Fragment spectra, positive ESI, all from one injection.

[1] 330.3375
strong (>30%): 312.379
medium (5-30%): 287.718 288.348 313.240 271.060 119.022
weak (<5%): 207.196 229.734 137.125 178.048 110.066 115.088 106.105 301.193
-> Best ion formula, uncertain: C20H44NO2+. Much of the strong signal is not assigned to this ion. tR 1416 s.

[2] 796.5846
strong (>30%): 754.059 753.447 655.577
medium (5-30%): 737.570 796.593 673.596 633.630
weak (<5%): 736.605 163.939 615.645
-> Best ion formula, uncertain: C43H84NNaO8P+. A better scan would help confirm this. Much of the strong signal is not assigned to this ion. tR 1416 s.

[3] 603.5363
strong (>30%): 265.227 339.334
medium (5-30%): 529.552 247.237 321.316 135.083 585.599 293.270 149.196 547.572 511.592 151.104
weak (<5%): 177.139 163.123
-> Best ion formula, uncertain: C39H71O4+. Much of the strong signal is not assigned to this ion. tR 1416 s.

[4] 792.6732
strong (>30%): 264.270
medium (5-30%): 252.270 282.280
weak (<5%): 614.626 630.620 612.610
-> Likely the lipid HexCer 42:2;O2 (C48H91NO8, [M+H-H2O]+). tR 1419 s.
Peak assignments: m/z 252.270 C17H34N+; m/z 264.270 C18H34N+; m/z 282.280 C18H36NO+; m/z 614.626 C42H80NO+

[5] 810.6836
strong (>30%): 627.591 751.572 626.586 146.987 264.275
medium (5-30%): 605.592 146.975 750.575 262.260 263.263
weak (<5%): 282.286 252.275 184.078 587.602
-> Best ion formula, uncertain: C48H92NO8+. Much of the strong signal is not assigned to this ion. tR 1417 s.

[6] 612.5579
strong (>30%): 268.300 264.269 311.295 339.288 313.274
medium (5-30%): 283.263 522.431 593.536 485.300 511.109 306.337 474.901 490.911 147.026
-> The ion is C37H74NO5+. tR 1414 s.

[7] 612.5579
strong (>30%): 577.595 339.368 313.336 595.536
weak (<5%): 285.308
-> Best ion formula, uncertain: C37H74NO5+. tR 1405 s.

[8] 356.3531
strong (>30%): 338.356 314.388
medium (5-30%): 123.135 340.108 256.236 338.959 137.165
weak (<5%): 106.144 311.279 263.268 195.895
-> The ion is C22H46NO2+. Much of the strong signal is not assigned to this ion. tR 1412 s.

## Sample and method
Sample origin: Homo sapiens
Acquired on: LTQ Orbitrap Velos
Preparation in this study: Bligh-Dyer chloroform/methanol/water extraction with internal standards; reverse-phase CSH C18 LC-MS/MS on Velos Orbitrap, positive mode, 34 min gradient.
Material: cells
Treatment: viral protein orf9c plasmid
Strain: HEK293T
Time: 48 h
Dataset: A global lipid map reveals host dependency factors conserved across SARS-CoV-2 variants
Repository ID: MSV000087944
